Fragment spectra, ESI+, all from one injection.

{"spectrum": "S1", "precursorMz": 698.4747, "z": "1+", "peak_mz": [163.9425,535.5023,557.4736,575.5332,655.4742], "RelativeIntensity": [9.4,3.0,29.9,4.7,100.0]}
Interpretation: Composition C36H70NNaO8P+; not identified further. A better scan would help confirm this. Much of the strong signal is not assigned to this ion. Retention 1075 s.

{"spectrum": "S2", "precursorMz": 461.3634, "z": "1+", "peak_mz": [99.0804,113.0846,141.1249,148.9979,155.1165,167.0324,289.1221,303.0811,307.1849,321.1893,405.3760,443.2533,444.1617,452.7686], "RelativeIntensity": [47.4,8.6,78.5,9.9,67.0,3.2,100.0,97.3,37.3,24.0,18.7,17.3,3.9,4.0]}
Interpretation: Ion formula probably C29H49O4+. A better scan would help confirm this. Much of the strong signal is not assigned to this ion. Retention 1085 s.

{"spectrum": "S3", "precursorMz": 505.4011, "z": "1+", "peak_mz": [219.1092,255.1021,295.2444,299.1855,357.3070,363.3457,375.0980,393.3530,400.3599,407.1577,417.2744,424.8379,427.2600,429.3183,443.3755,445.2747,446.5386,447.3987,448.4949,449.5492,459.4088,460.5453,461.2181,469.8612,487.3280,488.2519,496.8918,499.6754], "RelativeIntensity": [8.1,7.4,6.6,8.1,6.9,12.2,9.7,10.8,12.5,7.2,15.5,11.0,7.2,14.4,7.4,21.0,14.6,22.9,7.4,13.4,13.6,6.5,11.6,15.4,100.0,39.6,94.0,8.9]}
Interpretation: Ion formula probably C30H53N2O4+. A better scan would help confirm this. Retention 1087 s.

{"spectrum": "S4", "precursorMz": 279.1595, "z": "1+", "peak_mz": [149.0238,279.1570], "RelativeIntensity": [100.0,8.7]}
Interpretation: [M+H]+ of C16H22O4; a weak lead is Dibutyl phthalate, CCCCOC(=O)c1ccccc1C(=O)OCCCC or something close to it. Confidence 0.52. Retention 1092 s.
Peak formulas, by exact mass: 279.1570: C16H23O4+ (precursor); 149.0238: C8H5O3+
Ranked candidates for C16H22O4 [M+H]+: Dibutyl phthalate, CCCCOC(=O)c1ccccc1C(=O)OCCCC 0.52; Diisobutyl phthalate, CC(C)COC(=O)c1ccccc1C(=O)OCC(C)C 0.07; MEHP, CCCCC(CC)COC(=O)c1ccccc1C(=O)O 0.05; not listed 0.36

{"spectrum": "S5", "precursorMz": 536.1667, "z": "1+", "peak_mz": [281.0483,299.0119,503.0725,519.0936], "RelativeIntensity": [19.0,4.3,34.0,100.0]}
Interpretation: Reads as siloxane background ion. A better scan would help confirm this. Confidence 0.93. Retention 1109 s.

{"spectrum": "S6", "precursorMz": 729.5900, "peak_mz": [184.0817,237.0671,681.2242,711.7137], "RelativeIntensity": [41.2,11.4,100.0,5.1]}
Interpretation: Ion formula probably C41H82N2O6P+. A better scan would help confirm this. Much of the strong signal is not assigned to this ion. Retention 1111 s.

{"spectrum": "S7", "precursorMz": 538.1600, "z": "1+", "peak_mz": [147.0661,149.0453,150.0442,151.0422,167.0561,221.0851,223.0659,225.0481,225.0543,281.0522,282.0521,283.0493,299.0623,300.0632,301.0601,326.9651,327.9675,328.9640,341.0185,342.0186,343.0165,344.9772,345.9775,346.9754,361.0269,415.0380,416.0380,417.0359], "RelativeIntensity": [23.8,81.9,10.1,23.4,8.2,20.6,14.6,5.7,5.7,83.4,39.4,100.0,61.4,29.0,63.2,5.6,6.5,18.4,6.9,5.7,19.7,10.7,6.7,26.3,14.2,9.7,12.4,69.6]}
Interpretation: Low-mass fragments fit 149.0453 C5H9O5+, 147.0661 C6H11O4+. Retention 1111 s.

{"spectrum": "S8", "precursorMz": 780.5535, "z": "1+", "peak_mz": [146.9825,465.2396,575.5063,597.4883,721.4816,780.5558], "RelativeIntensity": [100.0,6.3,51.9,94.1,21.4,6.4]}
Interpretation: Likely formula C42H80NO8P ([M+Na]+, ion C42H80NNaO8P+). Class: Glycerophospholipids. Confidence 0.83. Retention 1125 s.
Peak formulas, by exact mass: 780.5558: C42H80NNaO8P+ (precursor); 721.4816: C39H71NaO8P+ loss of C3H9N; 575.5063: C37H67O4+; 465.2396: C23H39NaO6P+; 146.9825: C2H5NaO4P+

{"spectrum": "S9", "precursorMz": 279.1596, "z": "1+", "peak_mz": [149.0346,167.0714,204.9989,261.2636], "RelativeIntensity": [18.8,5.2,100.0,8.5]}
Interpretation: Composition C16H23O4+; not identified further. A better scan would help confirm this. Much of the strong signal is not assigned to this ion. Retention 1137 s.

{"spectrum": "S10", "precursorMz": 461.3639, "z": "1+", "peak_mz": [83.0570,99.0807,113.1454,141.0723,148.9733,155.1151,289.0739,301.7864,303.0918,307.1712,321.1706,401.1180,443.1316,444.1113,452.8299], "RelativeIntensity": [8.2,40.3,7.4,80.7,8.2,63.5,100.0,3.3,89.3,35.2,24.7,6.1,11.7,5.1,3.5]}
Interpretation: Composition C29H49O4+; not identified further. A better scan would help confirm this. Much of the strong signal is not assigned to this ion. Retention 1141 s.

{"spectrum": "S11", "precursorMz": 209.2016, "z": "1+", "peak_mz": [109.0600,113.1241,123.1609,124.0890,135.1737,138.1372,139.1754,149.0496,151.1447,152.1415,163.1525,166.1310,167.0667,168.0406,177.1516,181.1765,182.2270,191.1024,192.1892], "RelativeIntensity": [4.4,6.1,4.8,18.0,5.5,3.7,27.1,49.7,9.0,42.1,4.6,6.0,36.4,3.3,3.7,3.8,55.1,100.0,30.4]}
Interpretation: Composition C13H25N2+; not identified further. A better scan would help confirm this. Retention 1143 s.

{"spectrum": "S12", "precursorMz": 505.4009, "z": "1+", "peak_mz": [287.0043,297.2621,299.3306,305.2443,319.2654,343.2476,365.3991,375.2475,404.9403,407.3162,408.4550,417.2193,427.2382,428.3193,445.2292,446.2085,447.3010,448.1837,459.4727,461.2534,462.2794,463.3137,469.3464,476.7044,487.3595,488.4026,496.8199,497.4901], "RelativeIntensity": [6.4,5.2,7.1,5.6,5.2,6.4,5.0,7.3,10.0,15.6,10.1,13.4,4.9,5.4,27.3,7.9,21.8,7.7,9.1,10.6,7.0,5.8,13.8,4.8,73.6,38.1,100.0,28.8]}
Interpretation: Ion formula probably C30H53N2O4+. A better scan would help confirm this. Retention 1147 s.

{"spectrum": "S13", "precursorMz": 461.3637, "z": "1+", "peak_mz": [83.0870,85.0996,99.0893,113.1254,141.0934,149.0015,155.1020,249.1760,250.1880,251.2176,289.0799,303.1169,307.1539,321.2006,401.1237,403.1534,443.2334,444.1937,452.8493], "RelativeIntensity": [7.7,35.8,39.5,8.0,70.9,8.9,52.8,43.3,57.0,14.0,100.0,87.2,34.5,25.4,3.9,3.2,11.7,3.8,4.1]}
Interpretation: Composition C29H49O4+; not identified further. A better scan would help confirm this. Much of the strong signal is not assigned to this ion. Retention 1161 s.

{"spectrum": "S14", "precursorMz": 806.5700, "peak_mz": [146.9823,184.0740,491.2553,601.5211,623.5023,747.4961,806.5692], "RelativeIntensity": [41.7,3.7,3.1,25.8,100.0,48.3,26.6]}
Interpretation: Ion formula probably C44H82NNaO8P+. Class: Glycerophospholipids. A better scan would help confirm this. Confidence 0.71. Retention 1161 s.
Peak formulas, by exact mass: 806.5692: C44H82NNaO8P+ (precursor); 747.4961: C41H73NaO8P+ loss of C3H9N; 601.5211: C39H69O4+; 146.9823: C2H5NaO4P+

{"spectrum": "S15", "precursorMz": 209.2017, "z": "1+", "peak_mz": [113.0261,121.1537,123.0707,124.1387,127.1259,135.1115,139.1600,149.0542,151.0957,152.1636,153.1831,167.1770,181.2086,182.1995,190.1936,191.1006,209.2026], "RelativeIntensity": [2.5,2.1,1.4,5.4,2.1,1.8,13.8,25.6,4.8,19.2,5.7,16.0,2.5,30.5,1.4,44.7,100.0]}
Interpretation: Composition C13H25N2+; not identified further. A better scan would help confirm this. Retention 1163 s.

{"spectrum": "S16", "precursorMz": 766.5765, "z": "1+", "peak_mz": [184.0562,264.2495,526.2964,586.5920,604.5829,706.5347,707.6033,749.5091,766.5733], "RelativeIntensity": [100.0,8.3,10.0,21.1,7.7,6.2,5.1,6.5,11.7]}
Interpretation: Ion formula probably C44H81NO7P+. Retention 1169 s.

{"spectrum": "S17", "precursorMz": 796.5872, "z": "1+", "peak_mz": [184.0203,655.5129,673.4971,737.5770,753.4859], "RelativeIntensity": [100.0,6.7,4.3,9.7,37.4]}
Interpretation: Ion formula probably C45H83NO8P+. Retention 1173 s.

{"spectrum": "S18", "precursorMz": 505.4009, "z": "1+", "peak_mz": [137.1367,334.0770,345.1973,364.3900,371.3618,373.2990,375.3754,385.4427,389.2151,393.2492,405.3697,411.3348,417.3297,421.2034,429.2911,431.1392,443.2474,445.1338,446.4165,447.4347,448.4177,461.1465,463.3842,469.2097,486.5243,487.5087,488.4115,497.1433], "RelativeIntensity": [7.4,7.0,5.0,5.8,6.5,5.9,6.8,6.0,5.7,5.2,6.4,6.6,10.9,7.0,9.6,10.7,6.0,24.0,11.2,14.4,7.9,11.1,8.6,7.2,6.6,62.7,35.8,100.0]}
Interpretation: Ion formula probably C30H53N2O4+. A better scan would help confirm this. Retention 1175 s.

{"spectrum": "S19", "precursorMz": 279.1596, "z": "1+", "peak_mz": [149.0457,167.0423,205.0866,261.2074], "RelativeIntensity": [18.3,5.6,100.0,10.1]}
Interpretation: Likely formula C16H22O4 ([M+H]+, ion C16H23O4+). Class: Benzene and substituted derivatives. A better scan would help confirm this. Confidence 0.89. Retention 1176 s.
Peak formulas, by exact mass: 205.0866: C12H13O3+ loss of C4H10O
Ranked candidates for C16H22O4 [M+H]+: Diisobutyl phthalate, CC(C)COC(=O)c1ccccc1C(=O)OCC(C)C 0.30; Octyl hydrogen phthalate, CCCCCCCCOC(=O)c1ccccc1C(=O)O 0.06; Dibutyl phthalate, CCCCOC(=O)c1ccccc1C(=O)OCCCC 0.06; not listed 0.58

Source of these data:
Organism: Homo sapiens
MS platform: LTQ Velos ETD
Preparation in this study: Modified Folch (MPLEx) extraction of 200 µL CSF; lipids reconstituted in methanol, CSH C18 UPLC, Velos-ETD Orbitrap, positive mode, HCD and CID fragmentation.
Sample metadata: material: cerebrospinal fluid; method: lipidomics LC-MS/MS positive mode; clinical group: reference population (no known metabolic disease)
Data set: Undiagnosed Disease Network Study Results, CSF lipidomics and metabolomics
